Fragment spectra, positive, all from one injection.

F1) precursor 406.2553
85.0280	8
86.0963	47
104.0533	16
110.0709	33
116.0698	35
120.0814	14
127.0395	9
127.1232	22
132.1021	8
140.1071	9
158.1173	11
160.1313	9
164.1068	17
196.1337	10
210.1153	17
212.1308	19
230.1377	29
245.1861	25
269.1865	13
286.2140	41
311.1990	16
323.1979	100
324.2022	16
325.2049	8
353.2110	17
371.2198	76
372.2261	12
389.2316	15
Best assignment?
Tentative composition C18H36N3O7+. RT 2.8 min.
Fragment ions: 85.0280 = C4H5O2+; 86.0963 = C5H12N+; 110.0709 = C5H8N3+; 116.0698 = C5H10NO2+; 120.0814 = C8H10N+; 127.0395 = C6H7O3+; 127.1232 = C7H15N2+; 132.1021 = C6H14NO2+; 140.1071 = C8H14NO+; 158.1173 = C8H16NO2+; 164.1068 = C10H14NO+; 196.1337 = C11H18NO2+; 210.1153 = C14H14N2+•; 212.1308 = C14H16N2+•; 245.1861 = C12H25N2O3+ (loss of C6H11NO4); 269.1865 = C14H25N2O3+ (loss of C4H11NO4); 286.2140 = C14H28N3O3+ (loss of C4H8O4); 323.1979 = C17H27N2O4+ (loss of CH9NO3); 371.2198 = C18H31N2O6+ (loss of H2O + NH3)

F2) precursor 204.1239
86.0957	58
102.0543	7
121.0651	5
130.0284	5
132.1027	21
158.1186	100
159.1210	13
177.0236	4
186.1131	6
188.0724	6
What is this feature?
Ion formula C9H18NO4+; adduct and structure open. Likely class: Carboxylic acids and derivatives. A better scan would help confirm this. RT 2.8 min.
Fragment ions: 86.0957 = C5H12N+ (loss of C4H6O4); 102.0543 = C4H8NO2+ (loss of C5H10O2); 121.0651 = C8H9O+ (loss of CH9NO3); 132.1027 = C6H14NO2+ (loss of C3H4O2); 158.1186 = C8H16NO2+ (loss of CH2O2); 186.1131 = C9H16NO3+ (loss of H2O)

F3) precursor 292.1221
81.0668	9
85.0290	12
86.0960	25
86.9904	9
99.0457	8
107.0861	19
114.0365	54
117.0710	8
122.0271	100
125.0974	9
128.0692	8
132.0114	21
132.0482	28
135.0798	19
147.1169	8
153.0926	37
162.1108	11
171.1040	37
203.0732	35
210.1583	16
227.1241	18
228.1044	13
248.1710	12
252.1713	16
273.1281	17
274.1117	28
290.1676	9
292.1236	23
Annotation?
Tentative composition C12H22NO5S+. Likely class: Carboxylic acids and derivatives. RT 2.9 min.
Fragment ions: 85.0290 = C4H5O2+; 86.0960 = C5H12N+; 86.9904 = C3H3OS+; 107.0861 = C8H11+ (loss of C4H11NO5S); 114.0365 = C5H8NS+ (loss of C7H14O5); 117.0710 = C9H9+ (loss of C3H13NO5S); 122.0271 = C3H8NO2S+ (loss of C9H14O3); 132.0114 = C4H6NO2S+ (loss of C8H16O3); 132.0482 = C5H10NOS+ (loss of C7H12O4); 135.0798 = C9H11O+ (loss of C3H11NO4S); 147.1169 = C11H15+ (loss of CH7NO5S); 203.0732 = C9H15O3S+ (loss of C3H7NO2); 274.1117 = C12H20NO4S+ (loss of H2O); 292.1236 = C12H22NO5S+ (precursor)
Structure candidates for C12H21NO5S [M+H]+, most likely first: O=C(O)CCCCCCCC(=O)NC(CS)C(=O)O (in silico) 0.11; CC(C)CC(NC(=O)C1(S(C)(=O)=O)CCC1)C(=O)O 0.04; not listed 0.85

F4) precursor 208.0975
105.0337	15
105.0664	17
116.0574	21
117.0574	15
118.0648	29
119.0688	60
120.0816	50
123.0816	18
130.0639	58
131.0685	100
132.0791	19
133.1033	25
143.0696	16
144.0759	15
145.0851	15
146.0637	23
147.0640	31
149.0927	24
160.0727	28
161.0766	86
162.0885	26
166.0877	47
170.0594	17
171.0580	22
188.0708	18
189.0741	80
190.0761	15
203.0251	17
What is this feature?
Ion C11H14NO3+, likely [M+H]+ of C11H13NO3; structure open. Some main peaks are unassigned, so the spectrum may be mixed. RT 2.9 min.

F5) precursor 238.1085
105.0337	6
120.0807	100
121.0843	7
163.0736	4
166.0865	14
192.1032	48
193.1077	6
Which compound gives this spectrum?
Ion C12H16NO4+, likely [M+H]+ of C12H15NO4; structure open. Likely class: Carboxylic acids and derivatives. A better scan would help confirm this. RT 2.9 min.
Fragment ions: 105.0337 = C7H5O+ (loss of C5H11NO3); 120.0807 = C8H10N+ (loss of C4H6O4); 166.0865 = C9H12NO2+ (loss of C3H4O2); 192.1032 = C11H14NO2+ (loss of CH2O2)
Structure candidates for C12H15NO4 [M+H]+, most likely first: N-lactoyl-phenylalanine, CC(O)C(=O)NC(Cc1ccccc1)C(=O)O 0.28; not listed 0.72

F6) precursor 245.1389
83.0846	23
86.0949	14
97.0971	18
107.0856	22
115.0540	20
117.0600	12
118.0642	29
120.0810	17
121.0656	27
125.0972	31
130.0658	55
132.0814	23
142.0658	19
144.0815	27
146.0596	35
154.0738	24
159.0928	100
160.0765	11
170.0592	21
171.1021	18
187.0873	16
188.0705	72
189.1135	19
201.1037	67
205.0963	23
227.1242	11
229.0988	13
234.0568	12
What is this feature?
Precursor loses C6H10O5 to 83.0846. Fragments with one fitting formula: 171.1021 C9H15O3+, 144.0815 C10H10N+, 142.0658 C10H8N+, 132.0814 C9H10N+, 130.0658 C9H8N+, 120.0810 C8H10N+, 107.0856 C8H11+. Possible markers: 130.0658 (indole methylene), 120.0810 (phenylalanine immonium). RT 2.9 min.

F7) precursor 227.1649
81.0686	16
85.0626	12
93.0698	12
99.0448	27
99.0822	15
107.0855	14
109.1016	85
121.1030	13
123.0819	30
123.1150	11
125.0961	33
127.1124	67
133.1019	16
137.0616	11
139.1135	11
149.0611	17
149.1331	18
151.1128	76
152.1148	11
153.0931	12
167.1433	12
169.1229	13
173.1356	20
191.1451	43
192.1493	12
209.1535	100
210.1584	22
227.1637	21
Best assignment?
Ion C13H23O3+, likely [M+H]+ of C13H22O3; structure open. RT 2.9 min.
Fragment ions: 93.0698 = C7H9+ (loss of C6H14O3); 99.0448 = C5H7O2+ (loss of C8H16O); 107.0855 = C8H11+ (loss of C5H12O3); 109.1016 = C8H13+ (loss of C5H10O3); 125.0961 = C8H13O+ (loss of C5H10O2); 127.1124 = C8H15O+ (loss of C5H8O2); 133.1019 = C10H13+ (loss of C3H10O3); 149.1331 = C11H17+ (loss of C2H6O3); 151.1128 = C10H15O+ (loss of C3H8O2); 167.1433 = C11H19O+ (loss of C2H4O2); 169.1229 = C10H17O2+ (loss of C3H6O); 209.1535 = C13H21O2+ (loss of H2O); 227.1637 = C13H23O3+ (precursor)
Structure candidates for C13H22O3 [M+H]+, most likely first: 6,6-dimethyl-2,5,10-undecanetrione, CC(=O)CCCC(C)(C)C(=O)CCC(C)=O 0.19; not listed 0.81

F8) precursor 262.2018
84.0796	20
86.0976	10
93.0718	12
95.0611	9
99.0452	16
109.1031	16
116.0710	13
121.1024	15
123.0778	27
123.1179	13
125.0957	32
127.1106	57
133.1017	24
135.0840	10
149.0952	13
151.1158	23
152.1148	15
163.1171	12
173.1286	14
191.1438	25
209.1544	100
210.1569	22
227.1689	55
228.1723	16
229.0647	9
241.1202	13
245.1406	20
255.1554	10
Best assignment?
Ion formula C13H28NO4+; adduct and structure open. RT 2.9 min.

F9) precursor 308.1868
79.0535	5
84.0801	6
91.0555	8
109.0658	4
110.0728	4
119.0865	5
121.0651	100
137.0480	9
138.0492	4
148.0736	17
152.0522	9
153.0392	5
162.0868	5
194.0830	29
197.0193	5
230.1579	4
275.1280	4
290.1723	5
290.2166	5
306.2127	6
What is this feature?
Tentative composition C17H26NO4+. RT 3.0 min.
Fragment ions: 79.0535 = C6H7+; 84.0801 = C5H10N+; 109.0658 = C7H9O+ (loss of C10H17NO3); 119.0865 = C9H11+ (loss of C8H15NO4); 121.0651 = C8H9O+ (loss of C9H17NO3)

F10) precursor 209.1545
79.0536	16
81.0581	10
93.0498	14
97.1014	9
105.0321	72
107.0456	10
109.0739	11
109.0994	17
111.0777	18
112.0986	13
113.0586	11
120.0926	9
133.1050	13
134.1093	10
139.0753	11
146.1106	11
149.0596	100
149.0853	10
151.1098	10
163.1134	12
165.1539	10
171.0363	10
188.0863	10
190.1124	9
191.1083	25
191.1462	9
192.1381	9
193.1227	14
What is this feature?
Tentative composition C13H21O2+. Some main peaks are unassigned, so the spectrum may be mixed. RT 3.0 min.

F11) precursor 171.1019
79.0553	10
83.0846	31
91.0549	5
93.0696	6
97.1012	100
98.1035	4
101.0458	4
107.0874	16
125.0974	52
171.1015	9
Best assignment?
Ion formula C9H15O3+; adduct and structure open. A better scan would help confirm this. RT 3.0 min.
Fragment ions: 79.0553 = C6H7+ (loss of C3H8O3); 91.0549 = C7H7+ (loss of C2H8O3); 93.0696 = C7H9+ (loss of C2H6O3); 97.1012 = C7H13+ (loss of C2H2O3); 171.1015 = C9H15O3+ (precursor)

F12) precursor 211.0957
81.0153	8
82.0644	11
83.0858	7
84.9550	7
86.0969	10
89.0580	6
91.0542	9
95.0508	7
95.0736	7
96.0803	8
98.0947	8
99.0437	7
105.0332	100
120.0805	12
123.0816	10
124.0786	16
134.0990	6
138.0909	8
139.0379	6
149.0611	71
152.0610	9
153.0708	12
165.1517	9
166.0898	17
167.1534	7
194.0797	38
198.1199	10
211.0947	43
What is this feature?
Fragments with one fitting formula: 120.0805 C8H10N+, 91.0542 C7H7+, 83.0858 C6H11+. RT 3.0 min.

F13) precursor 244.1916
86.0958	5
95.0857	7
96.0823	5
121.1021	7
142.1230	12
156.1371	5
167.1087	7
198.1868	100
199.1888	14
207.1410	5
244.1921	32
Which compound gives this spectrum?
Ion formula C13H26NO3+; adduct and structure open. A better scan would help confirm this. RT 3.0 min.

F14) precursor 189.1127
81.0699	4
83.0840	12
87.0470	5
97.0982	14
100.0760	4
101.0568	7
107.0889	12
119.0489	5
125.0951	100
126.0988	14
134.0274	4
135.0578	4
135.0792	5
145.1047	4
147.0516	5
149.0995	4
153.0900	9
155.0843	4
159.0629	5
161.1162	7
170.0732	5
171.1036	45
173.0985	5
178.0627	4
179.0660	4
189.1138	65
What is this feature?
Ion formula C9H17O4+; adduct and structure open. A better scan would help confirm this. RT 3.0 min.

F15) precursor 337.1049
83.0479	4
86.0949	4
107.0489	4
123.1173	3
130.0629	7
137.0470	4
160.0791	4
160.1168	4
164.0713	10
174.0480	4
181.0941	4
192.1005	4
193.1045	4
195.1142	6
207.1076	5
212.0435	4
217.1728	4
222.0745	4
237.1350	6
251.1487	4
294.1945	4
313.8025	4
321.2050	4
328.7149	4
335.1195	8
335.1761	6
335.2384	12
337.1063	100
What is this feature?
Fragments with one fitting formula: 123.1173 C9H15+. RT 3.0 min.

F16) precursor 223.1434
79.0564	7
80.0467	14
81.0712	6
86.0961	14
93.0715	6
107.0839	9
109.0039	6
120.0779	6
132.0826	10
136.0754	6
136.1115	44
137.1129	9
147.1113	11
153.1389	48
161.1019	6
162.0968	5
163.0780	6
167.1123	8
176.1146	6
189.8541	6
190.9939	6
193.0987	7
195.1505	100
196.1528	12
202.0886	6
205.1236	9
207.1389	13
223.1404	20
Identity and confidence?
Ion formula C12H19N2O2+; adduct and structure open. Likely class: Organooxygen compounds. A better scan would help confirm this. RT 3.0 min.
Fragment ions: 86.0961 = C5H12N+ (loss of C7H7NO2); 109.0039 = C4HN2O2+ (loss of C8H18); 136.0754 = C8H10NO+ (loss of C4H9NO); 136.1115 = C9H14N+ (loss of C3H5NO2); 153.1389 = C9H17N2+ (loss of C3H2O2); 195.1505 = C11H19N2O+ (loss of CO)

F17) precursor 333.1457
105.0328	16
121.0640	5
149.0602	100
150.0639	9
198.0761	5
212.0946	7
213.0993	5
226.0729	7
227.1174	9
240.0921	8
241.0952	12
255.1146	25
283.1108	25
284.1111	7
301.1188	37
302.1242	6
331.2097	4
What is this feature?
Tentative composition C17H21N2O5+. This ion alone may not settle the call. RT 3.0 min.
Fragment ions: 105.0328 = C7H5O+; 121.0640 = C8H9O+; 149.0602 = C9H9O2+ (loss of C8H12N2O3); 198.0761 = C9H12NO4+ (loss of C8H9NO); 227.1174 = C14H15N2O+ (loss of C3H6O4); 241.0952 = C11H15NO5+•; 301.1188 = C16H17N2O4+ (loss of CH4O)

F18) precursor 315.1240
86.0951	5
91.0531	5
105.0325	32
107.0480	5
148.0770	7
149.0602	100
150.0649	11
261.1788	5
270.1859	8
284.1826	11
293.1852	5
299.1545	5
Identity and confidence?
[M+H]+ of C18H18O5; a weak lead is Diethylene glycol dibenzoate, O=C(OCCOCCOC(=O)c1ccccc1)c1ccccc1 or something close to it. RT 3.0 min.
Fragment ions: 149.0602 = C9H9O2+ (loss of C9H10O3)
Structure candidates for C18H18O5 [M+H]+, most likely first: Diethylene glycol dibenzoate, O=C(OCCOCCOC(=O)c1ccccc1)c1ccccc1 0.45; not listed 0.55

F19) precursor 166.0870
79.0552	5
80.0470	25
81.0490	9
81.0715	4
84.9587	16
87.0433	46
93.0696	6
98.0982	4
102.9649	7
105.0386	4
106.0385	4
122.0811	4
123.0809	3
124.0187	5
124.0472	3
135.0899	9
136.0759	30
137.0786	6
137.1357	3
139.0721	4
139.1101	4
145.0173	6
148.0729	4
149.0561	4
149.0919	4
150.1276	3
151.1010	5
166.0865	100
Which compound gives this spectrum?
Ion C9H12NO2+, likely [M+H]+ of C9H11NO2; structure open. RT 3.1 min.

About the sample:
Species: Homo sapiens
Instrument: maXis
Sample: clinical group: rotavirus vaccine non-responder; material: stool; extract: ethanol extraction; recent antibiotic use: <1 month
Dataset: CMI - UVA Fecal Metabolomics 10.11.2018
MassIVE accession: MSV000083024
